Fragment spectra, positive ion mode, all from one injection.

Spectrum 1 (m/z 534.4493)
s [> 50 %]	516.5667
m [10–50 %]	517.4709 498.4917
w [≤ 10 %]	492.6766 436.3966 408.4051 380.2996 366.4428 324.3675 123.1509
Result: Composition C33H60NO4+; not identified further. This scan alone may not settle the call. RT = 3816 s

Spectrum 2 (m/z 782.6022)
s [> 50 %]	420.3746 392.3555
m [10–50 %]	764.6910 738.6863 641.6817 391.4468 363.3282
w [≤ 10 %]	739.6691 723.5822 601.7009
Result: Composition C45H85NO7P+; not identified further. This scan alone may not settle the call. Estimated probability 0.95. RT = 3820 s

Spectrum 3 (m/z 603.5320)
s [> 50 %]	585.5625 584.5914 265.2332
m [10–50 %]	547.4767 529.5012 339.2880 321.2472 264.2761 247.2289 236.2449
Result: Tentative composition C39H71O4+. RT = 3756 s

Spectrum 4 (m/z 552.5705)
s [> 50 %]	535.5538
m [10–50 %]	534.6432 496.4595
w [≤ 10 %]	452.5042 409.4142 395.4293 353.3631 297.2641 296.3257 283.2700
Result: Tentative composition C36H74NO2+. This scan alone may not settle the call. RT = 3803 s

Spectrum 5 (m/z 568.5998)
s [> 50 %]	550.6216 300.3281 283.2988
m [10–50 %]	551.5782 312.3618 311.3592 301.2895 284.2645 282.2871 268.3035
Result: Tentative composition C37H78NO2+. RT = 3771 s

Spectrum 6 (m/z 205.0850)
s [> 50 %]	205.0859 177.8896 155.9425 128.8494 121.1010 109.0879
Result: Tentative composition C12H13O3+. RT = 3801 s

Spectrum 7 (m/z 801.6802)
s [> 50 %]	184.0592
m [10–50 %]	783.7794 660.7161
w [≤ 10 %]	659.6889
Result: Tentative composition C46H94N2O6P+. RT = 3790 s

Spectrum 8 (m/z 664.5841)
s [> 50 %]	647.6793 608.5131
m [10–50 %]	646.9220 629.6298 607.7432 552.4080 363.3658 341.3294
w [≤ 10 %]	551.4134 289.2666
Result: Tentative composition C41H78NO5+. Much of the strong signal is not assigned to this ion. RT = 3810 s

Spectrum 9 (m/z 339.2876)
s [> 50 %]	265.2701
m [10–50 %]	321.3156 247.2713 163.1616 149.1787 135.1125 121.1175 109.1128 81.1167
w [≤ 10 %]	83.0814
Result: Composition C21H39O3+; not identified further. This scan alone may not settle the call. RT = 3762 s

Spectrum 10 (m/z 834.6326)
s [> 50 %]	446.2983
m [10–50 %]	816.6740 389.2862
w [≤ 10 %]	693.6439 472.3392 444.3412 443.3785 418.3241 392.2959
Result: Composition C49H89NO7P+; not identified further. This scan alone may not settle the call. RT = 3812 s

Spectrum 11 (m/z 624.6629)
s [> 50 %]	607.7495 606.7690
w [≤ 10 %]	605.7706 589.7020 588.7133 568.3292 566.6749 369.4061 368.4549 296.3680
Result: Reads as inorganic or metal-containing ion. Estimated probability 0.80. RT = 3821 s

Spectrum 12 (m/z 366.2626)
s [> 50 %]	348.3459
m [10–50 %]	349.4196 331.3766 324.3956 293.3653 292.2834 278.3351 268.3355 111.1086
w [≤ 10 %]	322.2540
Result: Tentative composition C21H36NO4+. This scan alone may not settle the call. RT = 3796 s

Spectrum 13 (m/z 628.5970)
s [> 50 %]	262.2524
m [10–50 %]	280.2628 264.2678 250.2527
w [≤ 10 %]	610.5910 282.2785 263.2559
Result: A weak lead: Cer 42:3;O2, C42H79NO3, [M+H-H2O]+. Estimated probability 0.57. RT = 3783 s.
Peak assignments: 280.2628 = C18H34NO+ | 264.2678 = C18H34N+ | 262.2524 = C18H32N+ | 250.2527 = C17H32N+

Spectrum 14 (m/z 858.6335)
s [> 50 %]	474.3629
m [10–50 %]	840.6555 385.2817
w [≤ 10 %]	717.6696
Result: Composition C51H89NO7P+; not identified further. This scan alone may not settle the call. Estimated probability 0.96. RT = 3815 s

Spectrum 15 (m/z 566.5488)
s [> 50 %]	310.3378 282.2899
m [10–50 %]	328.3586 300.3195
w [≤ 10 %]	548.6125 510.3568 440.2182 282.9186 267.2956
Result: Composition C36H72NO3+; not identified further. This scan alone may not settle the call. RT = 3754 s

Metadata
Sample origin: Homo sapiens
Acquired on: LTQ Orbitrap Velos
Preparation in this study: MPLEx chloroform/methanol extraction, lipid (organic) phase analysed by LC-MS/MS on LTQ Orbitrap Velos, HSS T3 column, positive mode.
Time: 0 h
Treatment: icMERS-CoV infection
Extract: MPLEx chloroform phase (lipids)
Material: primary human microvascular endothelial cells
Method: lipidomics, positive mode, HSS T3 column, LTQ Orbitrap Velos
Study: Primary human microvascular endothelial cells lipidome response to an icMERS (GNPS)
Tags: omics, lipidomics, MERS-CoV
